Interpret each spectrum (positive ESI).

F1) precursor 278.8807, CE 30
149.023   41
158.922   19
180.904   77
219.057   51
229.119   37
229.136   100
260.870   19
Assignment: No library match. No confident formula. Neutral losses: H2O to 260.870, H3PO4 to 180.904.

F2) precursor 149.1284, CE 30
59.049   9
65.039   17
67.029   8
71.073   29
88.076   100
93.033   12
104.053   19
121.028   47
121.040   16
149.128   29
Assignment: Likely formula C6H16N2O2 ([M+H]+, ion C6H17N2O2+). Estimated probability 0.74.
Candidates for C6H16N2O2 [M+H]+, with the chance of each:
  0.11 N,N,N',N'-tetramethylethane-1,2-diamine oxide, C[N+](C)([O-])CC[N+](C)(C)[O-] (in silico)
  0.06 2-[2-(2-hydroxyethylamino)ethylamino]ethanol, OCCNCCNCCO
  0.05 ethylene glycol bis(2-aminoethyl) ether, NCCOCCOCCN
  0.78 something else
Assigned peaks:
  59.049 C3H7O+ (C3H10N2O lost)
  65.039 C5H5+ (CH12N2O2 lost)
  88.076 C4H10NO+ (C2H7NO lost)
  149.128 C6H17N2O2+ precursor

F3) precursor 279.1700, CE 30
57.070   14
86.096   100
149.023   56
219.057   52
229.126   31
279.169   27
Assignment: Best ion formula, uncertain: C15H23N2O3+. Estimated probability 0.89.
Candidates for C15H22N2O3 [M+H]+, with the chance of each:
  0.47 H-Leu-Phe-OH, CC(C)CC(N)C(=O)NC(Cc1ccccc1)C(=O)O
  0.06 tolycaine, CCN(CC)CC(=O)Nc1c(C)cccc1C(=O)OC
  0.47 something else
Assigned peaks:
  57.070 C4H9+
  86.096 C5H12N+ (C10H11NO3 lost)
  149.023 C8H5O3+ (C7H18N2 lost)
  279.169 C15H23N2O3+ precursor

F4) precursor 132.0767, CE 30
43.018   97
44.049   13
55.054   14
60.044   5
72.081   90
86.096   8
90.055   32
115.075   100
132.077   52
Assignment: Likely formula C4H9N3O2 ([M+H]+, ion C4H10N3O2+).

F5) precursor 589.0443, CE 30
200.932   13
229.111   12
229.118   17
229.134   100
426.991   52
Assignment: Tentatively Uridine diphosphate glucose, O=c1nc(O)ccn1C1OC(COP(=O)(O)OP(=O)(O)OC2OC(CO)C(O)C(O)C2O)C(O)C1O or a related isomer (C15H24N2O17P2, [M+Na]+). Estimated probability 0.52.
Candidates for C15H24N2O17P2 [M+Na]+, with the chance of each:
  0.41 Uridine diphosphate glucose, O=c1nc(O)ccn1C1OC(COP(=O)(O)OP(=O)(O)OC2OC(CO)C(O)C(O)C2O)C(O)C1O
  0.08 O=c1ccn(C2OC(COP(=O)(O)OP(=O)(O)OC3OC(C(O)CO)C(O)C3O)C(O)C2O)c(=O)[nH]1
  0.06 O=c1ccn(C2OC(COP(=O)(OC3OC(CO)C(O)C(O)C3O)OP(=O)(O)O)C(O)C2O)c(=O)[nH]1
  0.05 O=c1ccn(C2OC(COP(=O)(O)OP(=O)(O)OC3C(O)C(O)C(O)C(O)C3O)C(O)C2O)c(=O)[nH]1
  0.40 something else
Assigned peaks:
  426.991 C9H14N2NaO12P2+ (C6H10O5 lost)

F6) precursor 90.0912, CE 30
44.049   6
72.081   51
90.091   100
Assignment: Likely formula C4H11NO ([M+H]+, ion C4H12NO+). Class: Organonitrogen compounds. Estimated probability 0.99.
Candidates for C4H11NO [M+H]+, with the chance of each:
  0.37 2-(ethylamino)ethanol, CCNCCO
  0.35 Dimethylethanolamine, CN(C)CCO
  0.28 something else
Assigned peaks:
  44.049 C2H6N+ (C2H6O lost)
  72.081 C4H10N+ (H2O lost)
  90.091 C4H12NO+ precursor

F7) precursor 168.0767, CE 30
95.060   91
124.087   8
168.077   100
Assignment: [M+H]+ of C7H9N3O2, probably Spinacine, O=C(O)C1Cc2[nH]cnc2CN1. Estimated probability 0.88.
Candidates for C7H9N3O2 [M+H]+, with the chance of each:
  0.88 Spinacine, O=C(O)C1Cc2[nH]cnc2CN1
  0.12 something else
Assigned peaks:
  95.060 C5H7N2+ (C2H3NO2 lost)
  124.087 C6H10N3+ (CO2 lost)
  168.077 C7H10N3O2+ precursor

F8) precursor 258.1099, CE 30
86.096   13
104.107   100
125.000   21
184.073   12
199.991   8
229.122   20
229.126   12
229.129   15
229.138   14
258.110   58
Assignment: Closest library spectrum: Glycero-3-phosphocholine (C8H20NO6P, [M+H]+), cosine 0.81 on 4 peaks; too weak to name it. Tentative formulas, best first: C8H21NO6P+ (score 0.36, explains 54%). Low-mass fragments fit 104.107 C5H14NO+, 86.096 C5H12N+. Often a marker: 104.107 (choline); isomers are possible.

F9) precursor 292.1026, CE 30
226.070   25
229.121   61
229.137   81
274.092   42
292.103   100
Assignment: Best ion formula, uncertain: C11H18NO8+.

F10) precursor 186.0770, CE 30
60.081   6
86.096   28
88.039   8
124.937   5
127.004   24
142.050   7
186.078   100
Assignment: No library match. No confident formula. Neutral losses: C3H9N to 127.004. Low-mass fragments fit 142.050 C6H8NO3+, 88.039 C3H6NO2+, 60.081 C3H10N+.

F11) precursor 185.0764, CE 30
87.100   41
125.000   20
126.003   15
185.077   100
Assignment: The ion is C5H15NO4P+. What was isolated is the M+1 isotope of that ion.

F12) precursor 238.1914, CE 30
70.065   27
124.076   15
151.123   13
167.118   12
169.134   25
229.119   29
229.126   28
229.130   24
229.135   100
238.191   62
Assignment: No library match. No confident formula. Low-mass fragments fit 169.134 C9H17N2O+, 167.118 C9H15N2O+, 151.123 C9H15N2+, 124.076 C7H10NO+, 70.065 C4H8N+. Often a marker: 70.065 (proline immonium); isomers are possible.

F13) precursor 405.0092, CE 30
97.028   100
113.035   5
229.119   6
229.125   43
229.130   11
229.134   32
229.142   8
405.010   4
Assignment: [M+H]+ of C9H14N2O12P2; best candidate, uncertain: Uridine 5'-diphosphate, O=c1ccn(C2OC(COP(=O)(O)OP(=O)(O)O)C(O)C2O)c(=O)[nH]1. Class: Pyrimidine nucleotides. Estimated probability 0.65.
Candidates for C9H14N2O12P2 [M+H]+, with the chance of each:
  0.65 Uridine 5'-diphosphate, O=c1ccn(C2OC(COP(=O)(O)OP(=O)(O)O)C(O)C2O)c(=O)[nH]1
  0.06 O=c1ccn(C2OC(COP(=O)(O)O)C(OP(=O)(O)O)C2O)c(=O)[nH]1
  0.06 O=c1ccn(C2OC(CO)C(OP(=O)(O)OP(=O)(O)O)C2O)c(=O)[nH]1
  0.04 O=c1ccn(C2OC(COP(=O)(O)O)C(O)C2OP(=O)(O)O)c(=O)[nH]1
  0.03 O=c1ccn(C2OC(CO)C(O)C2OP(=O)(O)OP(=O)(O)O)c(=O)[nH]1
  0.16 something else
Assigned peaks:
  97.028 C5H5O2+
  113.035 C4H5N2O2+
  405.010 C9H15N2O12P2+ precursor

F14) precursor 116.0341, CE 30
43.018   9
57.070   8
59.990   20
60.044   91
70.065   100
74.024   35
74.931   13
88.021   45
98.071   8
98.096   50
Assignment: The ion is C4H6NO3+.

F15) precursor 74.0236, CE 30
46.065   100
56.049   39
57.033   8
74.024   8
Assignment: The ion is C2H4NO2+. Possibly formed in the source.

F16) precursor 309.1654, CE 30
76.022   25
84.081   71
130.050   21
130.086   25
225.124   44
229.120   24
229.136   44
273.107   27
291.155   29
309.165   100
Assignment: [M+H]+ of C12H24N2O7; best candidate, uncertain: fructosyl-lysine, NC(CCCCNCC(=O)C(O)C(O)C(O)CO)C(=O)O. Class: Carboxylic acids and derivatives. Estimated probability 0.52.
Candidates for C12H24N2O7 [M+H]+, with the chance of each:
  0.52 fructosyl-lysine, NC(CCCCNCC(=O)C(O)C(O)C(O)CO)C(=O)O
  0.06 NCCCCC(NCC1(O)OCC(O)C(O)C1O)C(=O)O
  0.04 NC(CCCCNC(C=O)C(O)C(O)C(O)CO)C(=O)O
  0.03 e-Fructoselysine, NC(CCCCNCC1(O)OC(CO)C(O)C1O)C(=O)O
  0.35 something else
Assigned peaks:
  84.081 C5H10N+
  130.050 C5H8NO3+ (C7H17NO4 lost)
  130.086 C6H12NO2+ (C6H13NO5 lost)
  225.124 C11H17N2O3+ (CH8O4 lost)
  291.155 C12H23N2O6+ (H2O lost)
  309.165 C12H25N2O7+ precursor

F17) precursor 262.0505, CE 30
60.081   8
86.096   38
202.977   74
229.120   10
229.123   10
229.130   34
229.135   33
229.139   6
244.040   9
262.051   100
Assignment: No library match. No confident formula. Neutral losses: H2O to 244.040, C3H9N to 202.977. Low-mass fragments fit 60.081 C3H10N+.

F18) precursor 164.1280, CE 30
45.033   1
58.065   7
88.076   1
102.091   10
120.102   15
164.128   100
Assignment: [M]+ of C7H18NO3, probably tris(2-hydroxyethyl)-methylazanium, C[N+](CCO)(CCO)CCO. Class: Organonitrogen compounds. Estimated probability 0.75.
Candidates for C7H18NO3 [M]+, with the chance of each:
  0.75 tris(2-hydroxyethyl)-methylazanium, C[N+](CCO)(CCO)CCO
  0.25 something else
Assigned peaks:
  45.033 C2H5O+ (C5H13NO2 lost)
  58.065 C3H8N+ (C4H10O3 lost)
  88.076 C4H10NO+ (C3H8O2 lost)
  102.091 C5H12NO+ (C2H6O2 lost)
  120.102 C5H14NO2+ (C2H4O lost)
  164.128 C7H18NO3+ precursor

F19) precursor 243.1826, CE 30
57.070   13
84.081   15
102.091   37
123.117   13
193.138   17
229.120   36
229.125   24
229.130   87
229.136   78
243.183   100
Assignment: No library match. No confident formula. Low-mass fragments fit 123.117 C9H15+, 102.091 C5H12NO+, 84.081 C5H10N+, 57.070 C4H9+. Often a marker: 84.081 (lysine or pipecolate immonium); isomers are possible.

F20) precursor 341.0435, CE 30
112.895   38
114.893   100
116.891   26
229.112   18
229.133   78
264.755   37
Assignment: Likely inorganic or metal-containing ion. Estimated probability 0.65.

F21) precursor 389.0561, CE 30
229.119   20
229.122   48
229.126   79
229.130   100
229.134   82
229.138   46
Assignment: Best ion formula, uncertain: C16H18KN2O5S+. Much of the strong signal is not assigned to this ion.

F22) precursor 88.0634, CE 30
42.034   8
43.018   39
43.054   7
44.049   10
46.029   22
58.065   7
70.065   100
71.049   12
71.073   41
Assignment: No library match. No confident formula. Low-mass fragments fit 58.065 C3H8N+, 44.049 C2H6N+, 43.054 C3H7+, 43.018 C2H3O+, 42.034 C2H4N+.

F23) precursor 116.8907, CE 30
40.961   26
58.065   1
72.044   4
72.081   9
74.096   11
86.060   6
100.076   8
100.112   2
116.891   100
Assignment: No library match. No confident formula.

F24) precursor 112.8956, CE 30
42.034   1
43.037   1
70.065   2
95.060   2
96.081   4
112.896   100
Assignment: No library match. No confident formula.

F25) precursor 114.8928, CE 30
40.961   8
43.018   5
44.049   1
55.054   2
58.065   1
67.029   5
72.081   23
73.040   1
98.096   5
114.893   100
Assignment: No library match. No confident formula.

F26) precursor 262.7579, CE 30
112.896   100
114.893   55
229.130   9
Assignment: Likely inorganic or metal-containing ion. Estimated probability 0.80.

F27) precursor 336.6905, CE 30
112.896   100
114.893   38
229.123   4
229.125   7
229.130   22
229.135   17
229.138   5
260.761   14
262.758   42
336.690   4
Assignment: Likely inorganic or metal-containing ion. Estimated probability 0.80.

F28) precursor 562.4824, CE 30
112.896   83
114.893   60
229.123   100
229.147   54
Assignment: Best ion formula, uncertain: C35H64NO4+.

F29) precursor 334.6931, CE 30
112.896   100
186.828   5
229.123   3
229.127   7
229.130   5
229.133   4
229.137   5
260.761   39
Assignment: Likely inorganic or metal-containing ion. Estimated probability 0.65.

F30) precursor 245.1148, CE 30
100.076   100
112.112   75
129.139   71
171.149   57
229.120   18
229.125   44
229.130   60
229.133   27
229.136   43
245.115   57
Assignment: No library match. No confident formula. Low-mass fragments fit 129.139 C7H17N2+, 112.112 C7H14N+, 100.076 C5H10NO+.

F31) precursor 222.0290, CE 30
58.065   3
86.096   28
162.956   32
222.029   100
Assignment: Likely formula C5H14NO4P ([M+K]+, ion C5H14KNO4P+). Estimated probability 0.81.
Candidates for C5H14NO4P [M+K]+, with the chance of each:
  0.32 Phosphocholine, C[N+](C)(C)CCOP(=O)([O-])O
  0.68 something else
Assigned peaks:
  58.065 C3H8N+ (C2H6KO4P lost)
  86.096 C5H12N+ (H2KO4P lost)
  162.956 C2H5KO4P+ (C3H9N lost)
  222.029 C5H14KNO4P+ precursor

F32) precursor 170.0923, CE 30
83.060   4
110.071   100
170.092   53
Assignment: [M+H]+ of C7H11N3O2, probably Histidine methyl ester, COC(=O)C(N)Cc1c[nH]cn1. Class: Carboxylic acids and derivatives. Estimated probability 0.74.
Candidates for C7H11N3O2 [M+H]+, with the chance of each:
  0.74 Histidine methyl ester, COC(=O)C(N)Cc1c[nH]cn1
  0.26 something else
Assigned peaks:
  83.060 C4H7N2+ (*Cc1c[nH]cn1)
  110.071 C5H8N3+ histidine immonium
  170.092 C7H12N3O2+ precursor

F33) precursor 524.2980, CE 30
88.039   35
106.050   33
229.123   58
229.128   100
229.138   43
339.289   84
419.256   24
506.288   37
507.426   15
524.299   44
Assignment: The ion is C24H47NO9P+. Class: Glycerophospholipids. Estimated probability 0.98.
Assigned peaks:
  88.039 C3H6NO2+
  106.050 C3H8NO3+
  339.289 C21H39O3+ (C3H8NO6P lost)
  419.256 C21H40O6P+ (C3H7NO3 lost)
  506.288 C24H45NO8P+ (H2O lost)
  524.299 C24H47NO9P+ precursor

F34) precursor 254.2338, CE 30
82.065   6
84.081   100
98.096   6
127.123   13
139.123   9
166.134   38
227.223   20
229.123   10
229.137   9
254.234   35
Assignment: Best ion formula, uncertain: C13H28N5+. Estimated probability 0.67.
Candidates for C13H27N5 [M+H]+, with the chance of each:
  0.05 CCCCN=C(NN)N1CCCN2CCCC2C1
  0.04 CCCCN=C(NN)N1CC2CCCN2CC1C
  0.04 CC(C)CN=C(NN)N1CCCN2CCCC2C1
  0.87 something else
Assigned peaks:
  82.065 C5H8N+ (C8H20N4 lost)
  84.081 C5H10N+ (C8H18N4 lost)
  98.096 C6H12N+ (C7H16N4 lost)
  127.123 C7H15N2+ (C6H13N3 lost)
  139.123 C8H15N2+ (C5H13N3 lost)
  166.134 C9H16N3+ (C4H12N2 lost)
  227.223 C12H27N4+ (HCN lost)
  254.234 C13H28N5+ precursor
